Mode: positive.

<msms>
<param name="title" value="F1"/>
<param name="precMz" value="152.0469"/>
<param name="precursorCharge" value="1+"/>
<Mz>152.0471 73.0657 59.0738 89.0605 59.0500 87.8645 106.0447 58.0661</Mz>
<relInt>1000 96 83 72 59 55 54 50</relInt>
<ion>"C6H11KNO+ (precursor)" "C4H9O+ (C2H2KN lost)" "" "" "C3H7O+ (C3H4KN lost)" "" "" "C3H8N+ (C3H3KO lost)"</ion>
</msms>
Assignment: Ion formula probably C6H11KNO+. Another ion of the same compound would help confirm this. tR 19.5 min. CE 35.

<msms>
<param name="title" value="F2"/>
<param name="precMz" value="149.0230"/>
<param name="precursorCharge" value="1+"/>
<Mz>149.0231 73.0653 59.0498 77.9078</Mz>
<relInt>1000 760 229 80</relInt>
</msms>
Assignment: Composition C8H5O3+; not identified further. This scan alone may not settle the call. The spectrum may be mixed. tR 19.6 min. CE 35.

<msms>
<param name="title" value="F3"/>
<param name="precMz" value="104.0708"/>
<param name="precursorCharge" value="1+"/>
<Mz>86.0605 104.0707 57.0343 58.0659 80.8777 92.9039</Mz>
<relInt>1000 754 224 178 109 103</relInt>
<ion>"C4H8NO+ (H2O lost)" "C4H10NO2+ (precursor)" "C3H5O+ (CH5NO lost)" "C3H8N+ (CH2O2 lost)" "" ""</ion>
</msms>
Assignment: Tentatively 3-aminoisobutanoic acid, CC(CN)C(=O)O (C4H9NO2, [M+H]+). tR 19.7 min. CE 35.
Chance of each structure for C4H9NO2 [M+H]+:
3-aminoisobutanoic acid, CC(CN)C(=O)O: 0.62
something else: 0.38

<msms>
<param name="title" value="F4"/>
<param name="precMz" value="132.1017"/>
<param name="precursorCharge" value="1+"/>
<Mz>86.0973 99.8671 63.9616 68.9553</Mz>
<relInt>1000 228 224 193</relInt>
<ion>"C5H12N+ (CH2O2 lost)" "" "" ""</ion>
</msms>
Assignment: C6H14NO2+; most likely C6H13NO2 as [M+H]+. No structure assigned. Class: Carboxylic acids and derivatives. tR 19.6 min. CE 35.
Chance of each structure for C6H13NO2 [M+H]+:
Isoleucine, CCC(C)C(N)C(=O)O: 0.29
Leucine, CC(C)CC(N)C(=O)O: 0.06
something else: 0.65

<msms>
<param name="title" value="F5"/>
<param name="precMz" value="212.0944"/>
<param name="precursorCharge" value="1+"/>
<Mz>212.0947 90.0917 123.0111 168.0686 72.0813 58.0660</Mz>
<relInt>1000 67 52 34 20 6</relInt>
<ion>"C7H18NO4S+ (precursor)" "C4H12NO+ (C3H6O3S lost)" "C3H7O3S+ (C4H11NO lost)" "C5H14NO3S+ (C2H4O lost)" "C4H10N+ (C3H8O4S lost)" "C3H8N+ (C4H10O4S lost)"</ion>
</msms>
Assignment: Composition C7H18NO4S+; not identified further. Class: Organic sulfonic acids and derivatives. tR 19.4 min. CE 35.
Chance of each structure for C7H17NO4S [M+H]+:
C[N+](C)(CCO)CCCS(=O)(=O)[O-]: 0.30
something else: 0.70

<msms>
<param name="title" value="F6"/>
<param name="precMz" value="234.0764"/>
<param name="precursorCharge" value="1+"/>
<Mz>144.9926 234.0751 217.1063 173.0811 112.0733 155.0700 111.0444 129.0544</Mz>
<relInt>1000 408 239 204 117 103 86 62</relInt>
<ion>"C3H6NaO3S+ (C4H11NO lost)" "C7H17NNaO4S+ (precursor)" "" "" "C4H11NNaO+ (C3H6O3S lost)" "" "C6H7O2+ (CH10NNaO2S lost)" "C6H9O3+ (CH8NNaOS lost)"</ion>
</msms>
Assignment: Tentatively C[N+](C)(CCO)CCCS(=O)(=O)[O-] (C7H17NO4S, [M+Na]+). Class: Organic sulfonic acids and derivatives. tR 19.4 min. CE 35.
Chance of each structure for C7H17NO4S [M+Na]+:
C[N+](C)(CCO)CCCS(=O)(=O)[O-]: 0.59
something else: 0.41

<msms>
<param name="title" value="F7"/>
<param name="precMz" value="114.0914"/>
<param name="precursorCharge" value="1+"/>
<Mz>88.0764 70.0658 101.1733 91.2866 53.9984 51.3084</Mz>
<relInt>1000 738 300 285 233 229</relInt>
<ion>"C4H10NO+ (C2H2 lost)" "C4H8N+ (C2H4O lost)" "" "" "" ""</ion>
</msms>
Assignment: C6H12NO+; most likely C6H11NO as [M+H]+. No structure assigned. tR 19.5 min. CE 35.
Chance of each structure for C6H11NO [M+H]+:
2,4,5-trimethyl-2,5-dihydro-1,3-oxazole, CC1=NC(C)OC1C: 0.16
something else: 0.84

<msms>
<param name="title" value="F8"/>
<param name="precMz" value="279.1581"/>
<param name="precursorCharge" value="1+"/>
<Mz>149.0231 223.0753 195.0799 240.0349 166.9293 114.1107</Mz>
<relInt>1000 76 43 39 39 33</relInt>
<ion>"C8H5O3+ (C8H18O lost)" "" "C14H11O+ (C2H12O3 lost)" "" "" ""</ion>
</msms>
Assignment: C16H23O4+; most likely C16H22O4 as [M+H]+. No structure assigned. Class: Benzene and substituted derivatives. tR 19.6 min. CE 35.
Chance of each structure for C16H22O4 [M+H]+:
Diisobutyl phthalate, CC(C)COC(=O)c1ccccc1C(=O)OCC(C)C: 0.30
Dibutyl phthalate, CCCCOC(=O)c1ccccc1C(=O)OCCCC: 0.06
MEHP, CCCCC(CC)COC(=O)c1ccccc1C(=O)O: 0.03
Octyl hydrogen phthalate, CCCCCCCCOC(=O)c1ccccc1C(=O)O: 0.03
something else: 0.58

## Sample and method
Organism: Mus musculus
MS platform: Thermo Q Exactive Orbitrap
Study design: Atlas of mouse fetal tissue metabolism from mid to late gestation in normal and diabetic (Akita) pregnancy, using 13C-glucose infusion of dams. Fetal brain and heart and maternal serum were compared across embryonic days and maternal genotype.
Sample metadata: health: normal pregnancy (euglycemic); material: maternal serum; treatment: 13C-glucose infusion of dam for 3 hours; genotype: wild type dam; time: embryonic day 15
Data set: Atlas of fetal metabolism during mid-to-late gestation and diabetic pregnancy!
